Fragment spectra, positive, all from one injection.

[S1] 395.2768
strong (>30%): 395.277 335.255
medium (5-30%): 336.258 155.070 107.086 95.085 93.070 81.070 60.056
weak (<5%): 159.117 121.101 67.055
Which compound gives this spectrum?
Likely formula C21H40O5 ([M+Na]+, ion C21H40NaO5+). (p = 0.90). It comes off at 365 s.
Annotated peaks: 67.055 = C5H7+ | 81.070 = C6H9+ | 93.070 = C7H9+ | 95.085 = C7H11+ | 107.086 = C8H11+ | 121.101 = C9H13+ | 155.070 = C8H11O3+ | 159.117 = C12H15+ | 335.255 = C19H36NaO3+ | 395.277 = C21H40NaO5+ precursor

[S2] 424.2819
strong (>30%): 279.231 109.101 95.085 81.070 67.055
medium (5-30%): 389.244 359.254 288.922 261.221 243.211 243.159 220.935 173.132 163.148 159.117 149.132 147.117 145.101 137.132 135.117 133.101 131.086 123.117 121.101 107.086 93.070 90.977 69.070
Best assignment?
Precursor loses H2O + NH3 to 389.244. Ranked ion formulas (unconfirmed): C20H43NO6P+, score 0.60; C27H38NO3+, score 0.08. The first would be C20H42NO6P as [M+H]+. If C20H43NO6P+: assigned ions: 389.244 C20H38O5P+, 279.231 C18H31O2+, 261.221 C18H29O+, 243.211 C18H27+, 173.132 C13H17+, 163.148 C12H19+, 159.117 C12H15+, 149.132 C11H17+, 147.117 C11H15+, 145.101 C11H13+, 137.132 C10H17+, 135.117 C10H15+, 133.101 C10H13+, 131.086 C10H11+, 123.117 C9H15+, 121.101 C9H13+, 109.101 C8H13+, 107.086 C8H11+, 95.085 C7H11+, 93.070 C7H9+, 81.070 C6H9+, 69.070 C5H9+, 67.055 C5H7+. It comes off at 366 s.

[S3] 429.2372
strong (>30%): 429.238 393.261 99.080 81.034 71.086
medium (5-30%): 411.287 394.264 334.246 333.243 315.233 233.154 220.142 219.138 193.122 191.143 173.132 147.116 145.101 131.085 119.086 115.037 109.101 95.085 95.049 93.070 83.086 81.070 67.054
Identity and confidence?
Precursor loses HCl to 393.261. Fragments with one fitting formula: 173.132 C13H17+, 147.116 C11H15+, 145.101 C11H13+, 131.085 C10H11+, 119.086 C9H11+, 109.101 C8H13+, 95.085 C7H11+, 93.070 C7H9+, 83.086 C6H11+, 81.070 C6H9+, 81.034 C5H5O+, 71.086 C5H11+, 67.054 C5H7+. It comes off at 366 s.

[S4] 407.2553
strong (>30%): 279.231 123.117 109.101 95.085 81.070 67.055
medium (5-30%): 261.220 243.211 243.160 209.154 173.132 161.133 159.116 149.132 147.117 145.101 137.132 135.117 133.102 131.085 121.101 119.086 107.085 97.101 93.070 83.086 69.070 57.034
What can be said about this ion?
Fragments with one fitting formula: 173.132 C13H17+, 161.133 C12H17+, 159.116 C12H15+, 149.132 C11H17+, 147.117 C11H15+, 145.101 C11H13+, 137.132 C10H17+, 135.117 C10H15+, 133.102 C10H13+, 131.085 C10H11+, 123.117 C9H15+, 121.101 C9H13+, 119.086 C9H11+, 109.101 C8H13+, 107.085 C8H11+, 97.101 C7H13+, 95.085 C7H11+, 93.070 C7H9+, 83.086 C6H11+, 81.070 C6H9+, 69.070 C5H9+, 67.055 C5H7+, 57.034 C3H5O+. Ranked ion formulas (unconfirmed): C20H40O6P+, score 0.48; C27H35O3+, score 0.31; C22H35N2O5+, score 0.08. It comes off at 366 s.

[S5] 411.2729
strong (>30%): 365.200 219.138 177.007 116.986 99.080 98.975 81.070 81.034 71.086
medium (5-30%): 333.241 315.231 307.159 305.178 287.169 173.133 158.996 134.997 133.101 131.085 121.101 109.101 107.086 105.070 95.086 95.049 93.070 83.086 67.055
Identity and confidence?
Fragments with one fitting formula: 173.133 C13H17+, 133.101 C10H13+, 131.085 C10H11+, 121.101 C9H13+, 109.101 C8H13+, 107.086 C8H11+, 105.070 C8H9+, 95.086 C7H11+, 93.070 C7H9+, 83.086 C6H11+, 81.070 C6H9+, 81.034 C5H5O+, 71.086 C5H11+, 67.055 C5H7+. It comes off at 367 s.

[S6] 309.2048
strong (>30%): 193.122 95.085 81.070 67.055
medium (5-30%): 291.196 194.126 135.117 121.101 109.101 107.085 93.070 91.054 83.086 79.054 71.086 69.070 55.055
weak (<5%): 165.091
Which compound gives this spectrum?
A weak lead: FA 18:4;O2, C18H28O4, [M+H]+. (p = 0.56). It comes off at 369 s.
Annotated peaks: 55.055 = C4H7+ | 67.055 = C5H7+ | 69.070 = C5H9+ | 71.086 = C5H11+ | 79.054 = C6H7+ | 81.070 = C6H9+ | 83.086 = C6H11+ | 91.054 = C7H7+ | 93.070 = C7H9+ | 95.085 = C7H11+ | 107.085 = C8H11+ | 109.101 = C8H13+ | 121.101 = C9H13+ | 135.117 = C10H15+ | 165.091 = C10H13O2+ | 193.122 = C12H17O2+ | 291.196 = C18H27O3+

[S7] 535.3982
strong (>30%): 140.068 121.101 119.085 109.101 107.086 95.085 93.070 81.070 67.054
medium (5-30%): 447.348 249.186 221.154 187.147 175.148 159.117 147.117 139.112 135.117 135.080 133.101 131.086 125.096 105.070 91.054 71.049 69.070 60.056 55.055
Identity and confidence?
Likely formula C32H54O6 ([M+H]+, ion C32H55O6+). (p = 0.70). It comes off at 370 s.
Annotated peaks: 55.055 = C4H7+ | 67.054 = C5H7+ | 69.070 = C5H9+ | 71.049 = C4H7O+ | 81.070 = C6H9+ | 91.054 = C7H7+ | 93.070 = C7H9+ | 95.085 = C7H11+ | 105.070 = C8H9+ | 107.086 = C8H11+ | 109.101 = C8H13+ | 119.085 = C9H11+ | 121.101 = C9H13+ | 125.096 = C8H13O+ | 131.086 = C10H11+ | 133.101 = C10H13+ | 135.080 = C9H11O+ | 135.117 = C10H15+ | 139.112 = C9H15O+ | 147.117 = C11H15+ | 159.117 = C12H15+ | 175.148 = C13H19+ | 221.154 = C14H21O2+ | 249.186 = C16H25O2+ | 447.348 = C28H47O4+
Ranked candidates for C32H54O6 [M+H]+: C=CC=CC(C)C1OC(=O)CCC=CC(C)C(O)CC(O)C=CC(C)C(O)C(C)CC(C)CCC(O)C1C 21% | C=CC=CC(C)C(O)C(C)C1CCC(C)CC(C)C(O)C(C)C=CC(O)CC(O)C(C)C=CCCC(=O)O1 3% | other 76%

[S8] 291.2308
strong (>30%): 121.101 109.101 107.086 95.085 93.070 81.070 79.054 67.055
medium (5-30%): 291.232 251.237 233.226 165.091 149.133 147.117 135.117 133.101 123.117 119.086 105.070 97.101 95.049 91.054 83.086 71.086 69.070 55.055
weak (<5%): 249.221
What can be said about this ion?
Ion formula probably C17H32NaO2+. Another ion of the same compound would help confirm this. (p = 0.86). It comes off at 371 s.
Annotated peaks: 55.055 = C4H7+ | 67.055 = C5H7+ | 69.070 = C5H9+ | 71.086 = C5H11+ | 79.054 = C6H7+ | 81.070 = C6H9+ | 83.086 = C6H11+ | 91.054 = C7H7+ | 93.070 = C7H9+ | 95.049 = C6H7O+ | 95.085 = C7H11+ | 97.101 = C7H13+ | 105.070 = C8H9+ | 107.086 = C8H11+ | 109.101 = C8H13+ | 119.086 = C9H11+ | 121.101 = C9H13+ | 123.117 = C9H15+ | 133.101 = C10H13+ | 135.117 = C10H15+ | 147.117 = C11H15+ | 149.133 = C11H17+ | 233.226 = C17H29+ | 249.221 = C17H29O+ | 251.237 = C17H31O+ | 291.232 = C17H32NaO2+ precursor

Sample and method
Sample origin: Homo sapiens
Instrument: Q Exactive
Treatment: stored dry (no buffer)
Method: C18 RP UHPLC positive, Q Exactive
Material: stool
Data set: Neurogerm Core buffer-stored samples.
